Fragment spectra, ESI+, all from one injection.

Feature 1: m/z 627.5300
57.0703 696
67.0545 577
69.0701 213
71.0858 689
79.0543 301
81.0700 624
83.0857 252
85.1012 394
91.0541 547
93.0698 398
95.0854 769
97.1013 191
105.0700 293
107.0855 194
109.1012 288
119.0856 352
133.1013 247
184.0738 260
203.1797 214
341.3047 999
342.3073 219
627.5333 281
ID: Best ion formula, uncertain: C41H71O4+. Observed at 309 s.

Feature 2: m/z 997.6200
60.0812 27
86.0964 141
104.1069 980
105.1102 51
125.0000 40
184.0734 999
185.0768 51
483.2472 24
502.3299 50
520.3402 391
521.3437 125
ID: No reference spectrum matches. Formula: undetermined. By mass alone: 104.1069 C5H14NO+, 86.0964 C5H12N+. Observed at 302 s.

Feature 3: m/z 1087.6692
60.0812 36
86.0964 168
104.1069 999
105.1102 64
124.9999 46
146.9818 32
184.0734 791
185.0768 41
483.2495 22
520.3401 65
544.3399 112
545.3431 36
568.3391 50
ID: Best ion formula, uncertain: C56H101N2O14P2+. Observed at 302 s.

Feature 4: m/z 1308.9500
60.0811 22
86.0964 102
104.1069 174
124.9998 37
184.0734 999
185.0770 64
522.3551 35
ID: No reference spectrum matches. Formula: undetermined. By mass alone: 104.1069 C5H14NO+, 86.0964 C5H12N+. Observed at 311 s.

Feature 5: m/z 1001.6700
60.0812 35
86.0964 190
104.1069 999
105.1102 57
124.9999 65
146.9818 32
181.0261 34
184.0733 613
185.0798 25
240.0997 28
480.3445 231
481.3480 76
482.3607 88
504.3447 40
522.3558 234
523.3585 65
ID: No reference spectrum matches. Formula: undetermined. By mass alone: 104.1069 C5H14NO+, 86.0964 C5H12N+. Observed at 311 s.

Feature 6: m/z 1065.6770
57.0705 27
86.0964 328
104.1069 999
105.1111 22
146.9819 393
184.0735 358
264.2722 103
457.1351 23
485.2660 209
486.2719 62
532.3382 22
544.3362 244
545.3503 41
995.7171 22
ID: Likely the lipid LPC 18:1 (C26H52NO7P, [2M+Na]+). Another ion of the same compound would help confirm this. Observed at 312 s.

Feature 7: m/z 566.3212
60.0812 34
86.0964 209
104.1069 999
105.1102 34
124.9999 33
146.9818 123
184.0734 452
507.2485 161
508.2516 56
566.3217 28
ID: Likely formula C28H50NO7P ([M+Na]+, ion C28H50NNaO7P+). Class: Glycerophospholipids. Observed at 304 s.

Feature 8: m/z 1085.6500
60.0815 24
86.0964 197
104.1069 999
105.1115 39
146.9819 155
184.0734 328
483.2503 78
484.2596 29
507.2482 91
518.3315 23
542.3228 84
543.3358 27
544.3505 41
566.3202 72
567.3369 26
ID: Best ion formula, uncertain: C54H100N2NaO14P2+. Observed at 303 s.

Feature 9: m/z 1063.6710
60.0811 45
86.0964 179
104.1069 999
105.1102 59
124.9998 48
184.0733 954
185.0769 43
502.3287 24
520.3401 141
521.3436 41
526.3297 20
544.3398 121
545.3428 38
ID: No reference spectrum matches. Formula: undetermined. By mass alone: 104.1069 C5H14NO+, 86.0964 C5H12N+. Observed at 302 s.

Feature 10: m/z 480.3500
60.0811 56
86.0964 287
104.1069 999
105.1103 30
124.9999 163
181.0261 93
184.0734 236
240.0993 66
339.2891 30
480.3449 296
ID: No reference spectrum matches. Formula: undetermined. By mass alone: 104.1069 C5H14NO+, 86.0964 C5H12N+, 60.0811 C3H10N+. Observed at 312 s.

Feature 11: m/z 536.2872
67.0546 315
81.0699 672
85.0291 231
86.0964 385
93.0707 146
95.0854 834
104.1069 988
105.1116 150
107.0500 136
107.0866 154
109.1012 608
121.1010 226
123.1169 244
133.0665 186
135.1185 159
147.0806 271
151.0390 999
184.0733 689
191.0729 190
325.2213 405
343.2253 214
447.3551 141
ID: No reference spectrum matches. Ranked ion formulas (unconfirmed): C28H42NO9+ (score 0.19, explains 90%). By mass alone: 123.1169 C9H15+, 109.1012 C8H13+, 104.1069 C5H14NO+, 95.0854 C7H11+, 86.0964 C5H12N+, 85.0291 C4H5O2+, 81.0699 C6H9+, 67.0546 C5H7+. Observed at 305 s.

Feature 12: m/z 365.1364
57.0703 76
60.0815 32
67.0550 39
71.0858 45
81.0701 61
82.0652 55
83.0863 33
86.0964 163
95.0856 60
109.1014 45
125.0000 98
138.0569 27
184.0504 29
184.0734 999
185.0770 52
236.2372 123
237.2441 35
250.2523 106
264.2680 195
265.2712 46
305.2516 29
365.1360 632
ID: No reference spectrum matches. Formula: undetermined. By mass alone: 95.0856 C7H11+, 86.0964 C5H12N+, 82.0652 C5H8N+, 81.0701 C6H9+, 57.0703 C4H9+. Observed at 315 s.

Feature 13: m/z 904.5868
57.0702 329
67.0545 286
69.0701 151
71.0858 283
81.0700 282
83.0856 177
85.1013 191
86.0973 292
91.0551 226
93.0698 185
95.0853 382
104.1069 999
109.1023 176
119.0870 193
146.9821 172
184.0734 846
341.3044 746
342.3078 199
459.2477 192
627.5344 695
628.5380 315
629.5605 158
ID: Best ion formula, uncertain: C47H87NO13P+. Another ion of the same compound would help confirm this. Observed at 305 s.

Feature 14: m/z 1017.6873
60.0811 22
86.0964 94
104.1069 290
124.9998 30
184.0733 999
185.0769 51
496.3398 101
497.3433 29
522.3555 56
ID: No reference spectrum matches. Formula: undetermined. By mass alone: 104.1069 C5H14NO+, 86.0964 C5H12N+. Observed at 308 s.

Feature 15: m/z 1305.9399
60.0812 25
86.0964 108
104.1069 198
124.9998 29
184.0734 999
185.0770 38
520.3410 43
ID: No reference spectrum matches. Formula: undetermined. By mass alone: 104.1069 C5H14NO+, 86.0964 C5H12N+. Observed at 302 s.

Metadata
Organism: Homo sapiens
MS platform: Q Exactive
Study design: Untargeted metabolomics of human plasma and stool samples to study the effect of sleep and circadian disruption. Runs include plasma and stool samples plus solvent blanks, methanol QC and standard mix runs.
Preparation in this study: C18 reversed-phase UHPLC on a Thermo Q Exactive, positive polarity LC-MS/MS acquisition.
Sample: material: blood plasma; method: C18 RP-UHPLC, positive mode, Q Exactive
Title: ONR HumanStudy
